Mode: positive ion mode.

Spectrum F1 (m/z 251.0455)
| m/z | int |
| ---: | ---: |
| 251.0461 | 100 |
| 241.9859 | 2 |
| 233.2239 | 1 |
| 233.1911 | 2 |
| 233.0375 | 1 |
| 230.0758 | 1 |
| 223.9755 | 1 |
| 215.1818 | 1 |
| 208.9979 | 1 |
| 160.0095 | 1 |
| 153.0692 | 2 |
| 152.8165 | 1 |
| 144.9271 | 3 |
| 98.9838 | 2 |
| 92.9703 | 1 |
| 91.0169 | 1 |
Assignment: Reads as inorganic or metal-containing ion. Confidence 0.80. Eluted at 2.1 min.

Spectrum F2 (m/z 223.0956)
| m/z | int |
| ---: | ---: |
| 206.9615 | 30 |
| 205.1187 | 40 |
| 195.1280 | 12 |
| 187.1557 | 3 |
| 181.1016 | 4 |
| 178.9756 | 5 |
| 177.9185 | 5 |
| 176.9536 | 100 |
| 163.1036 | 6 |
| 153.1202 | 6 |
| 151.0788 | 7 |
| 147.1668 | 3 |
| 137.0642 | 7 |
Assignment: Ion formula probably C12H15O4+. Another ion of the same compound would help confirm this. Some main peaks are unassigned, so the spectrum may be mixed. Eluted at 2.2 min.

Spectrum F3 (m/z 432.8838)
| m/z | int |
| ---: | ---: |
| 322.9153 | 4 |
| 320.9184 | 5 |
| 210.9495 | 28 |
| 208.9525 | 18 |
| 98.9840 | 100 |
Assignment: Reads as inorganic or metal-containing ion. Confidence 0.80. Eluted at 2.4 min.

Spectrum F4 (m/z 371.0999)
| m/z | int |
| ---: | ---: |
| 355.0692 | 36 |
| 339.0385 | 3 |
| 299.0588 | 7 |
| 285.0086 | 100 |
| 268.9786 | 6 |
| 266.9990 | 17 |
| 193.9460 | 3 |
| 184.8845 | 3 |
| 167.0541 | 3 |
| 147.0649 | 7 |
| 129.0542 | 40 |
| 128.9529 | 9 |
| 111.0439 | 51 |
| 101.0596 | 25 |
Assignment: Reads as siloxane background ion. Confidence 0.95. Eluted at 2.5 min.

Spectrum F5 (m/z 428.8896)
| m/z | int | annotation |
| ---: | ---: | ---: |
| 359.0273 | 17 |  |
| 341.0164 | 13 |  |
| 318.9212 | 7 |  |
| 208.9523 | 45 | C3H8Cl2O4P+ |
| 149.0444 | 6 |  |
| 98.9839 | 100 |  |
Assignment: [M+H]+ of C9H15Cl6O4P; probably Tris(1,3-dichloro-2-propyl) phosphate, O=P(OC(CCl)CCl)(OC(CCl)CCl)OC(CCl)CCl or a near isomer. Confidence 0.77. Eluted at 2.5 min.
Possible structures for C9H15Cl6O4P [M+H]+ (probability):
- Tris(1,3-dichloro-2-propyl) phosphate, O=P(OC(CCl)CCl)(OC(CCl)CCl)OC(CCl)CCl 40%
- none of these 60%

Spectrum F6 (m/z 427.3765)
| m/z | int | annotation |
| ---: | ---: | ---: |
| 316.8199 | 3 |  |
| 306.8509 | 19 |  |
| 269.2114 | 5 | C16H29O3+ |
| 164.9198 | 39 |  |
| 147.0650 | 6 | C6H11O4+ |
| 129.0541 | 59 | C6H9O3+ |
| 128.9525 | 3 |  |
| 111.0437 | 100 | C6H7O2+ |
| 101.0594 | 47 | C5H9O2+ |
Assignment: C26H51O4+; most likely C26H50O4 as [M+H]+. No structure assigned. Confidence 0.97. Eluted at 2.6 min.
Possible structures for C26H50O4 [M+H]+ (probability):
- bis(8-methylnonyl) hexanedioate, CC(C)CCCCCCCOC(=O)CCCCC(=O)OCCCCCCCC(C)C 21%
- didecyl hexanedioate, CCCCCCCCCCOC(=O)CCCCC(=O)OCCCCCCCCCC 8%
- bis(5-methyl-2-propan-2-ylhexyl) hexanedioate, CC(C)CCC(COC(=O)CCCCC(=O)OCC(CCC(C)C)C(C)C)C(C)C 3%
- none of these 68%

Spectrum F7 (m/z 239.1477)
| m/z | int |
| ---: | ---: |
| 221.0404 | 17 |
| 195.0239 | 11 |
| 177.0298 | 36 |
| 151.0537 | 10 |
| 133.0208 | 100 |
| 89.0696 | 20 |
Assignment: Composition C10H23O6+; not identified further. This scan alone may not settle the call. Some main peaks are unassigned, so the spectrum may be mixed. Eluted at 3.3 min.

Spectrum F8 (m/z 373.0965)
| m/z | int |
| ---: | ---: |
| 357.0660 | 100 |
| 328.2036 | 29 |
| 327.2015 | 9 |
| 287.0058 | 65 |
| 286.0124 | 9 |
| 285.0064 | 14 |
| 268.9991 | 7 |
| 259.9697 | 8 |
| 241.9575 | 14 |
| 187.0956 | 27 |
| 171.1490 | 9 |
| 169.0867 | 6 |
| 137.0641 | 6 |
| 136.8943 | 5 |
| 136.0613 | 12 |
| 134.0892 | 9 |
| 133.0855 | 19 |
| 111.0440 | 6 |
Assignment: By mass alone: 171.1490 C9H19N2O+, 133.0855 C6H13O3+, 111.0440 C6H7O2+. Eluted at 3.8 min.

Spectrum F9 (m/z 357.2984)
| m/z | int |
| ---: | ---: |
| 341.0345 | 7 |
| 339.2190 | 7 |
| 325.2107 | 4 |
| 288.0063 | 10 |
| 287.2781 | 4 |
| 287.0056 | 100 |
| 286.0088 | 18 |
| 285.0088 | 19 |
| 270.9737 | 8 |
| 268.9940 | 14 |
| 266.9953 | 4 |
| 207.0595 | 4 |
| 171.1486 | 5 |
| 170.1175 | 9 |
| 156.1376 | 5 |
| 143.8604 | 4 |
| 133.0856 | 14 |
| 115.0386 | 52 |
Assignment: C21H41O4+; most likely C21H40O4 as [M+H]+. No structure assigned. Eluted at 3.9 min.

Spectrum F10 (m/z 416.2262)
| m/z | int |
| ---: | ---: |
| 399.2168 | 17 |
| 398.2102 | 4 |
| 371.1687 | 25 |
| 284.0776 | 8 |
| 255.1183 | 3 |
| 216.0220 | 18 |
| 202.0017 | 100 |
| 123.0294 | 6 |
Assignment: Composition C20H34NO8+; not identified further. This scan alone may not settle the call. Some main peaks are unassigned, so the spectrum may be mixed. Eluted at 3.9 min.

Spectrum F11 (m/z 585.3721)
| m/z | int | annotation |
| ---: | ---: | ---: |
| 585.3725 | 100 | precursor |
| 485.3559 | 5 | C26H49N2O6+ |
| 485.2853 | 2 | C24H41N2O8+ |
| 467.3462 | 4 | C26H47N2O5+ |
| 402.2106 | 4 | C19H32NO8+ |
| 385.2682 | 3 | C20H37N2O5+ |
| 302.1953 | 8 | C15H28NO5+ |
| 284.1847 | 5 | C15H26NO4+ |
| 228.1223 | 1 | C11H18NO4+ |
| 202.1067 | 22 | C9H16NO4+ |
| 184.1688 | 4 | C11H22NO+ |
| 166.1589 | 1 |  |
| 128.1064 | 1 | C7H14NO+ |
| 123.1164 | 2 | C9H15+ |
| 102.0911 | 22 | C5H12NO+ |
Assignment: C30H53N2O9+; most likely C30H52N2O9 as [M+H]+. No structure assigned. Confidence 0.72. Eluted at 4.0 min.

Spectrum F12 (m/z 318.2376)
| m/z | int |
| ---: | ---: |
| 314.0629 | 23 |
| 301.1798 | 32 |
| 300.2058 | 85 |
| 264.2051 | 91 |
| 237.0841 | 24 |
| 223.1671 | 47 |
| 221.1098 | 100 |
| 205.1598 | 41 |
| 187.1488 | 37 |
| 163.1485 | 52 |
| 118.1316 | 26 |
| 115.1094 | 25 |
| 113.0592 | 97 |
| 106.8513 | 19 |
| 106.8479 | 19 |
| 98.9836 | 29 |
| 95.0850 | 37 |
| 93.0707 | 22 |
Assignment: By mass alone: 95.0850 C7H11+. Eluted at 4.1 min.

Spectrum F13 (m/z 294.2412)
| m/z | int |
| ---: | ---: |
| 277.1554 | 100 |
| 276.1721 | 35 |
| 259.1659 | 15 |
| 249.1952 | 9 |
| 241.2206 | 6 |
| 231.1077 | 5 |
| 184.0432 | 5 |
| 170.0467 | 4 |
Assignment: Composition C18H32NO2+; not identified further. This scan alone may not settle the call. Some main peaks are unassigned, so the spectrum may be mixed. Eluted at 4.2 min.

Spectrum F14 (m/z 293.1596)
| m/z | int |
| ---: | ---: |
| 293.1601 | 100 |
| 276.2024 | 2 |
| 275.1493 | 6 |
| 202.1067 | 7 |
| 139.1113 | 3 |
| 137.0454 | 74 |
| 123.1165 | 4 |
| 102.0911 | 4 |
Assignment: Tentative formulas, best first: C14H21N4O3+ (70% of fragment height). If right, neutral C14H20N4O3, [M+H]+. If C14H21N4O3+: assigned ions: 275.1493 C14H19N4O2+, 139.1113 C9H15O+, 137.0454 C5H5N4O+, 123.1165 C9H15+, 102.0911 C5H12NO+. Eluted at 4.2 min.

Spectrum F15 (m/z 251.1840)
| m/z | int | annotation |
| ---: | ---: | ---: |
| 241.9866 | 8 |  |
| 234.1480 | 8 |  |
| 223.1819 | 3 |  |
| 208.0686 | 7 |  |
| 206.1536 | 3 |  |
| 175.1322 | 12 | C9H19O3+ (loss of C3H8O2) |
| 168.0380 | 10 |  |
| 153.0697 | 4 |  |
| 137.0436 | 4 | C4H9O5+ |
| 136.0751 | 8 |  |
| 121.1001 | 4 |  |
| 117.0907 | 100 | C6H13O2+ |
| 99.0801 | 4 |  |
| 98.9841 | 3 |  |
Assignment: C12H27O5+; most likely C12H26O5 as [M+H]+. No structure assigned. Likely class: Organooxygen compounds. Confidence 0.85. Eluted at 4.3 min.
Possible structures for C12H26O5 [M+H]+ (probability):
- Tetrapropylene glycol, CC(O)COC(C)COC(C)COC(C)CO 42%
- CC(O)COC(C)COCC(C)OCC(C)O 13%
- none of these 45%

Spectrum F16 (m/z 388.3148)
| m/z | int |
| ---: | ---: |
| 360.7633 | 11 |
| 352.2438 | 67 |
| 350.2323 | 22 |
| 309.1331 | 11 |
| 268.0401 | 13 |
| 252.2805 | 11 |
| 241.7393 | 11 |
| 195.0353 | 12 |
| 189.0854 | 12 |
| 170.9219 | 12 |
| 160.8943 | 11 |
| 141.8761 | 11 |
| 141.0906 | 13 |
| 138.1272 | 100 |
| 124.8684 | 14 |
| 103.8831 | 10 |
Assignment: By mass alone: 141.0906 C8H13O2+, 138.1272 C9H16N+. Eluted at 4.3 min.

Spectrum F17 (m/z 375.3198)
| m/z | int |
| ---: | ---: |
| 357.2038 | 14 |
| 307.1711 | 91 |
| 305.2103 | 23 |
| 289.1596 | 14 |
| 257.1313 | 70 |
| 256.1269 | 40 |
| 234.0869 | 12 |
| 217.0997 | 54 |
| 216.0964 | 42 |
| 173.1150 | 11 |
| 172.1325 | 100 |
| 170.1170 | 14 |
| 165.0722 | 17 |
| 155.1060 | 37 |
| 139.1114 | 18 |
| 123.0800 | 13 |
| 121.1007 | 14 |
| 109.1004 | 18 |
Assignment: By mass alone: 139.1114 C9H15O+, 121.1007 C9H13+, 109.1004 C8H13+. Eluted at 4.4 min.

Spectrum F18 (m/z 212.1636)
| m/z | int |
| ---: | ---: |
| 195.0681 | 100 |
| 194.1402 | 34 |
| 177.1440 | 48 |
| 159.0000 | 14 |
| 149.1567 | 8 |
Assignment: Ion formula probably C12H22NO2+. Some main peaks are unassigned, so the spectrum may be mixed. Eluted at 4.5 min.

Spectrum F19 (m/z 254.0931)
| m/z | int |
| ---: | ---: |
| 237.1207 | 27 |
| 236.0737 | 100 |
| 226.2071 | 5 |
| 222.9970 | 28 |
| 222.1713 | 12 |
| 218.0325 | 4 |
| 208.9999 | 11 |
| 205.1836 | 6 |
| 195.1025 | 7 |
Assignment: Composition C13H17ClNO2+; not identified further. This scan alone may not settle the call. Some main peaks are unassigned, so the spectrum may be mixed. Eluted at 4.6 min.

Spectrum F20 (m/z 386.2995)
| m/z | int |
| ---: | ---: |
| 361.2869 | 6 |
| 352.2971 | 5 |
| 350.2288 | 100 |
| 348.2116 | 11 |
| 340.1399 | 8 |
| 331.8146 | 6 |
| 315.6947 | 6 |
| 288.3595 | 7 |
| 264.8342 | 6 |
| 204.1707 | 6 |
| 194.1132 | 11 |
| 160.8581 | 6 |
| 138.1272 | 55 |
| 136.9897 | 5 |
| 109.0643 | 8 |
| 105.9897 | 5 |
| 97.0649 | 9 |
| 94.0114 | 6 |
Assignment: By mass alone: 138.1272 C9H16N+, 97.0649 C6H9O+. Eluted at 4.6 min.

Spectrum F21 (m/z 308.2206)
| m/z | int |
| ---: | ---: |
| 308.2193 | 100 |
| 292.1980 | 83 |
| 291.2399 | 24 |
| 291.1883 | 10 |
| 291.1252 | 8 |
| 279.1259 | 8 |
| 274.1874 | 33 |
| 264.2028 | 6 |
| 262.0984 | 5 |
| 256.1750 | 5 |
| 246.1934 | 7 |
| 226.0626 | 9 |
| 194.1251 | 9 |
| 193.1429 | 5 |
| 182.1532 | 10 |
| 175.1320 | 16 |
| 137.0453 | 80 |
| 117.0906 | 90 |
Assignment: By mass alone: 117.0906 C6H13O2+. Eluted at 4.8 min.

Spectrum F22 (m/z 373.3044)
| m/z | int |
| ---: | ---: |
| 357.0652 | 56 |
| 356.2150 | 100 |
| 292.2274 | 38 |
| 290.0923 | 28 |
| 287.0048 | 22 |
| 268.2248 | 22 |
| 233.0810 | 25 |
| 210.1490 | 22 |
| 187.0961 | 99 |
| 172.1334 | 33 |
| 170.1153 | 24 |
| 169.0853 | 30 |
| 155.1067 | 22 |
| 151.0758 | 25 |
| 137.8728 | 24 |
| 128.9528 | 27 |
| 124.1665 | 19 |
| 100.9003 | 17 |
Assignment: By mass alone: 172.1334 C9H18NO2+, 155.1067 C9H15O2+. Eluted at 4.9 min.

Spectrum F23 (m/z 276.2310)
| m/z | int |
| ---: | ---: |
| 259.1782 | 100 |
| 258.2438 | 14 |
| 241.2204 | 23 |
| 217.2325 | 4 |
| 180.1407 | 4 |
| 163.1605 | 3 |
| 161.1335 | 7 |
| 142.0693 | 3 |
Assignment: Composition C18H30NO+; not identified further. This scan alone may not settle the call. Some main peaks are unassigned, so the spectrum may be mixed. Eluted at 4.9 min.

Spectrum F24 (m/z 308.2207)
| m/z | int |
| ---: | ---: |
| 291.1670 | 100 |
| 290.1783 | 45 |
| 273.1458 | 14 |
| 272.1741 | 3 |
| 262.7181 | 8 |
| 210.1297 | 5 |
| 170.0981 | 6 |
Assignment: Ion formula probably C18H30NO3+. Some main peaks are unassigned, so the spectrum may be mixed. Eluted at 5.0 min.

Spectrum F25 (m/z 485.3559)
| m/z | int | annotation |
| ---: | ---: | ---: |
| 485.3567 | 94 | precursor |
| 424.3043 | 4 |  |
| 302.1953 | 34 | C15H28NO5+ (piece *OC(=O)CCC(=O)OC1CC(C)(C)N(CCO)C(C)(C)C1) |
| 184.1689 | 10 | C11H22NO+ (piece *C1CC(C)(C)N(CCO)C(C)(C)C1) |
| 128.1066 | 6 | C7H14NO+ |
| 123.1165 | 8 | C9H15+ |
| 102.0911 | 100 | C5H12NO+ |
Assignment: Likely CC1(C)CC(OC(=O)CCC(=O)OC2CC(C)(C)N(CCO)C(C)(C)C2)CC(C)(C)N1CCO (C26H48N2O6, [M+H]+). Confidence 0.72. Eluted at 5.1 min.
Possible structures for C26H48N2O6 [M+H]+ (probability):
- CC1(C)CC(OC(=O)CCC(=O)OC2CC(C)(C)N(CCO)C(C)(C)C2)CC(C)(C)N1CCO 72%
- CCON1C(C)(C)CC(OC(=O)CCC(=O)OC2CC(C)(C)N(OCC)C(C)(C)C2)CC1(C)C 4%
- none of these 24%

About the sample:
Sample origin: Mus musculus
MS platform: LTQ Orbitrap Velos
Preparation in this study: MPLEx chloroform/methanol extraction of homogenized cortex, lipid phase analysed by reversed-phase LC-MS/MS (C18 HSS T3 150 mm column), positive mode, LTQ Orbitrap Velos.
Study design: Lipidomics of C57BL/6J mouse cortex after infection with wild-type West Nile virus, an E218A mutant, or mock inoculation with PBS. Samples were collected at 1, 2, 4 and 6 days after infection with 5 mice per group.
Extract: MPLEx chloroform/methanol, lipid phase
Method: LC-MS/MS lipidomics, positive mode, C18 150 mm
Strain: C57BL/6J
Material: brain cortex
Time: 6 days
Treatment: wild-type West Nile virus
Dataset: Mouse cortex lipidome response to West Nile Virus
